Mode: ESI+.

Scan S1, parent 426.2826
362.2303 / 100, 394.2565 / 87 (C20H37NNaO5+),
426.2828 / 54 (C21H41NNaO6+ (precursor)), 181.0859 / 9 (C10H13O3+),
122.0726 / 9, 263.1278 / 8,
149.0598 / 7 (C9H9O2+), 95.0491 / 6 (C6H7O+),
183.1016 / 6 (C10H15O3+), 99.0440 / 6 (C5H7O2+),
194.1151 / 6 (C9H17NNaO2+), 165.0911 / 6 (C10H13O2+),
153.0910 / 5 (C9H13O2+), 163.0754 / 5 (C10H11O2+)
Call: Ion formula probably C21H41NNaO6+. This ion alone may not settle the call. Estimated probability 0.61. Eluted at 8.9 min.

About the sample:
Source given for the study: environmental samples
Instrument: Q Exactive
Preparation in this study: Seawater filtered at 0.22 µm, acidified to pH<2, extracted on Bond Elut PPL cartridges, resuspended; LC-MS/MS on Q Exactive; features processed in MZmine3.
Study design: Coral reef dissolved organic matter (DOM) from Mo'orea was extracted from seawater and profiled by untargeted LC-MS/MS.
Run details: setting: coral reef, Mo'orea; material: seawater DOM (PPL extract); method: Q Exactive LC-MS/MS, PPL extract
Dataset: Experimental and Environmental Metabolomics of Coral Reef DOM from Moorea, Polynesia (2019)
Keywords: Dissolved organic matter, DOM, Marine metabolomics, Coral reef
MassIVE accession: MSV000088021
